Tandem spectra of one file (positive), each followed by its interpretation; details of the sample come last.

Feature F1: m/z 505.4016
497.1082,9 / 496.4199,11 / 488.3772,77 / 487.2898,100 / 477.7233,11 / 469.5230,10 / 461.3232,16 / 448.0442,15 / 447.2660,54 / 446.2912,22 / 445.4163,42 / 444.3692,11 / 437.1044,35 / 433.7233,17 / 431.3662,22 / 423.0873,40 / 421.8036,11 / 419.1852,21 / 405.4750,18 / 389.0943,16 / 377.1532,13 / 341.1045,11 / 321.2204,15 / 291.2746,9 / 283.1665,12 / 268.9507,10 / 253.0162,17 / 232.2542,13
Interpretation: Tentative composition C30H53N2O4+. Some main peaks are unassigned, so the spectrum may be mixed. Retention 30.4 min.

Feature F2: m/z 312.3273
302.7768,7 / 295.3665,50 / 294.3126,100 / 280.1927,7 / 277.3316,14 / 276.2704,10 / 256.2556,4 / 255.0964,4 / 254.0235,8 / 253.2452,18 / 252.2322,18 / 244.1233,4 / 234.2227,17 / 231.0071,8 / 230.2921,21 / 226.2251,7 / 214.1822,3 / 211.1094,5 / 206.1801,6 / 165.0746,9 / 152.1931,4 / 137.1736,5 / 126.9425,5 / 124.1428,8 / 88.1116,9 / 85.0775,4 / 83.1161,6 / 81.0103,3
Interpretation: Tentative composition C20H42NO+. Some main peaks are unassigned, so the spectrum may be mixed. Retention 30.8 min.

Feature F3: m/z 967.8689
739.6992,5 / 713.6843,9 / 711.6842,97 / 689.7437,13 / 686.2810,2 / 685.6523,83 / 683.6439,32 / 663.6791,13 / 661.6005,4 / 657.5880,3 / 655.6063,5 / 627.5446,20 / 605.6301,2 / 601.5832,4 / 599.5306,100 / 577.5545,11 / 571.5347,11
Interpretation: Ion formula C61H116NaO6+; adduct and structure open. This ion alone may not settle the call. Retention 30.1 min.

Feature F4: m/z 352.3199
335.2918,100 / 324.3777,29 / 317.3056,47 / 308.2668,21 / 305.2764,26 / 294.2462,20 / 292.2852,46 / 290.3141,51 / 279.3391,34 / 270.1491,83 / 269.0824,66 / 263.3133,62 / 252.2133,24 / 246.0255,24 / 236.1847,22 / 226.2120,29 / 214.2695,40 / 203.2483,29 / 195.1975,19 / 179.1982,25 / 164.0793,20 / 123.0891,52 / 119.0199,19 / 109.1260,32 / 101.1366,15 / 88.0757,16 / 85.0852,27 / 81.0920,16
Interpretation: Tentative composition C20H43NNaO2+. This ion alone may not settle the call. Some main peaks are unassigned, so the spectrum may be mixed. Retention 30.5 min.

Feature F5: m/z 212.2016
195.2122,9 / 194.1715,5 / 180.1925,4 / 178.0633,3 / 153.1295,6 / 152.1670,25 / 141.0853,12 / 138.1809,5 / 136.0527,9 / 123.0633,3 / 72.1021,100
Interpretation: Tentative composition C13H26NO+. Some main peaks are unassigned, so the spectrum may be mixed. Retention 30.4 min.

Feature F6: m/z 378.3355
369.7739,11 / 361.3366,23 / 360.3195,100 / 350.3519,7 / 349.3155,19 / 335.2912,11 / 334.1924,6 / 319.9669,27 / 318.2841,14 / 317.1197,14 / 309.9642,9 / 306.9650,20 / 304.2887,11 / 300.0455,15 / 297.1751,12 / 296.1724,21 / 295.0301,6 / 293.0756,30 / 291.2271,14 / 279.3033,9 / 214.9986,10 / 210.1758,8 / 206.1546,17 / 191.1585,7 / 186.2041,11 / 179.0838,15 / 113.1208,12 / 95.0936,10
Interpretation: Tentative composition C22H45NNaO2+. This ion alone may not settle the call. Some main peaks are unassigned, so the spectrum may be mixed. Retention 30.7 min.

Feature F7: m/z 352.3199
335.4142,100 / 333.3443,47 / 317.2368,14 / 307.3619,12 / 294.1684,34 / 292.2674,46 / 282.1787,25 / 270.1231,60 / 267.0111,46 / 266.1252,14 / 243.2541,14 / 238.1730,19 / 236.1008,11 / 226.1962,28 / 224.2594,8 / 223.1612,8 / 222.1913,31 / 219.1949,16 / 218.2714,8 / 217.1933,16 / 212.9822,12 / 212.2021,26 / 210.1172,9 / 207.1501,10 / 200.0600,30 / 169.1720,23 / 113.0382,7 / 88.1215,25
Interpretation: Tentative composition C20H43NNaO2+. This ion alone may not settle the call. Some main peaks are unassigned, so the spectrum may be mixed. Retention 30.0 min.

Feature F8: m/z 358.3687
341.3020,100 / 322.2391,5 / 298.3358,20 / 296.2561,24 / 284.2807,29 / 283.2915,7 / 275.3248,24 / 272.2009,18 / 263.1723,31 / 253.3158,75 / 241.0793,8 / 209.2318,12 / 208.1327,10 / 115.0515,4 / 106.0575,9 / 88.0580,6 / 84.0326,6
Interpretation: Tentative composition C22H48NO2+. Some main peaks are unassigned, so the spectrum may be mixed. Retention 30.0 min.

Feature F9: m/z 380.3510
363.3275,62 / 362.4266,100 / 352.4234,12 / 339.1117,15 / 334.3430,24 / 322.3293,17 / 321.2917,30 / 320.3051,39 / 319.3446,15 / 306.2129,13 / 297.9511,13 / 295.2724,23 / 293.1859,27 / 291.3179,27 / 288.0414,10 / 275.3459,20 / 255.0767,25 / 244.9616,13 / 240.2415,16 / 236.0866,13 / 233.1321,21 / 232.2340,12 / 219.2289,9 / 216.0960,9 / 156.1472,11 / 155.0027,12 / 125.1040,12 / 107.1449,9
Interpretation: Tentative composition C22H47NNaO2+. This ion alone may not settle the call. Some main peaks are unassigned, so the spectrum may be mixed. Retention 30.7 min.

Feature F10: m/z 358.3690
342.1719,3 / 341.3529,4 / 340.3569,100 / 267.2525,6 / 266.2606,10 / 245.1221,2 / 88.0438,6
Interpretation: Ion formula C22H48NO2+; adduct and structure open. A better scan would help confirm this. Retention 31.0 min.

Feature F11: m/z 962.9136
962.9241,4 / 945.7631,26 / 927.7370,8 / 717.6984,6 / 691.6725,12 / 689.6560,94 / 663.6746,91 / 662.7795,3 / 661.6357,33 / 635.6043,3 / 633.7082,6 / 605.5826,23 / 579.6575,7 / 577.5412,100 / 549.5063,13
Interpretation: Tentative composition C61H120NO6+. A better scan would help confirm this. Retention 30.1 min.

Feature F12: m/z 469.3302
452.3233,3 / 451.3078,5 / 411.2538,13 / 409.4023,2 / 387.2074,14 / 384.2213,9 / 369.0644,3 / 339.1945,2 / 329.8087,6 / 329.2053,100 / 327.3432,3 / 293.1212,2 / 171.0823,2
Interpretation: Tentative composition C28H46NaO4+. A better scan would help confirm this. Some main peaks are unassigned, so the spectrum may be mixed. Retention 30.8 min.

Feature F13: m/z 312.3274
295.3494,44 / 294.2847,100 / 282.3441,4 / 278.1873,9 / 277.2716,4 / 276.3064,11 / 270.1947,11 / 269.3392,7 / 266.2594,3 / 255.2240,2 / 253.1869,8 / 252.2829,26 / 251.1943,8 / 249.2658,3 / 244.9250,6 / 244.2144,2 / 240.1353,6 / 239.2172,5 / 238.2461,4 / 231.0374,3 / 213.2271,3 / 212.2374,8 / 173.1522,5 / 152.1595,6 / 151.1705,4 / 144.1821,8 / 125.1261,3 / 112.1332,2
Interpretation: Tentative composition C20H42NO+. A better scan would help confirm this. Some main peaks are unassigned, so the spectrum may be mixed. Retention 30.4 min.

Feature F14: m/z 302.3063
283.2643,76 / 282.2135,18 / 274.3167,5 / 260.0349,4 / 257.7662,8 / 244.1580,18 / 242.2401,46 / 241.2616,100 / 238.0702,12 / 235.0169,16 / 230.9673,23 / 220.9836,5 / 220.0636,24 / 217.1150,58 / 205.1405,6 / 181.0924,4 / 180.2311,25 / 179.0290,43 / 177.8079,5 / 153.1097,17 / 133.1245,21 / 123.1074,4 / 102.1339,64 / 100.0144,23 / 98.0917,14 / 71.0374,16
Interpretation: Tentative composition C18H40NO2+. Some main peaks are unassigned, so the spectrum may be mixed. Retention 30.7 min.

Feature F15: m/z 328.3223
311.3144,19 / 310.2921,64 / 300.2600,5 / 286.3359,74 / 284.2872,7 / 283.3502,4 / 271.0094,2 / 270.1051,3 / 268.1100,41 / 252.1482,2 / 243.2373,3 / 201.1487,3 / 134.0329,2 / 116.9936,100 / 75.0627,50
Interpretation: Tentative composition C20H42NO2+. Some main peaks are unassigned, so the spectrum may be mixed. Retention 30.6 min.

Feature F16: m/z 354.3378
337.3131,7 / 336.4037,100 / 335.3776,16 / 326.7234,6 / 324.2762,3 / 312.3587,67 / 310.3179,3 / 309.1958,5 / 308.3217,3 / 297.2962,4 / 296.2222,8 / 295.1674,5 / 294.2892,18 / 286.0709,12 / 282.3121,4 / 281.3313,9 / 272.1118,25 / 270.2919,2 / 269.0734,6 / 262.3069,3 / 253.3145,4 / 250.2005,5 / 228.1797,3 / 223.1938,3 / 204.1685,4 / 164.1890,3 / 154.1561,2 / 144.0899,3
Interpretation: Tentative composition C22H44NO2+. Some main peaks are unassigned, so the spectrum may be mixed. Retention 30.8 min.

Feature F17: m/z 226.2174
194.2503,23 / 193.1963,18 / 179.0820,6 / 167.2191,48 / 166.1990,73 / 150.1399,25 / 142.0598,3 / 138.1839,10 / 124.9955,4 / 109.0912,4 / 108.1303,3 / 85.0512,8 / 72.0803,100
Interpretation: Tentative composition C14H28NO+. Some main peaks are unassigned, so the spectrum may be mixed. Retention 30.5 min.

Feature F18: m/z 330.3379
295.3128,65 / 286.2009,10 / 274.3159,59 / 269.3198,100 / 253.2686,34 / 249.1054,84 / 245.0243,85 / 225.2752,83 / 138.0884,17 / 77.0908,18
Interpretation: Ion formula C20H44NO2+; adduct and structure open. Some main peaks are unassigned, so the spectrum may be mixed. Retention 30.9 min.

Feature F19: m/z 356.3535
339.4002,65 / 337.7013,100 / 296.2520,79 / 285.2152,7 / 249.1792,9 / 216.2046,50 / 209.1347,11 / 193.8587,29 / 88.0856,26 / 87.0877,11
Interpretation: Tentative composition C22H46NO2+. Retention 30.4 min.

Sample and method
Organism: Homo sapiens
Mass spectrometer: LTQ Orbitrap Velos
Study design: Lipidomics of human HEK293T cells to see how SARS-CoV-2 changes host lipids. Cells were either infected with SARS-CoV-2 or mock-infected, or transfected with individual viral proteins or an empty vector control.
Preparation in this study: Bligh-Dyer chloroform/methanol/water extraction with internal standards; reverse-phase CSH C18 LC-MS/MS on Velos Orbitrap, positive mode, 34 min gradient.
Treatment: viral protein NSP11 plasmid
Time: 48 h
Material: cells
Strain: HEK293T
Data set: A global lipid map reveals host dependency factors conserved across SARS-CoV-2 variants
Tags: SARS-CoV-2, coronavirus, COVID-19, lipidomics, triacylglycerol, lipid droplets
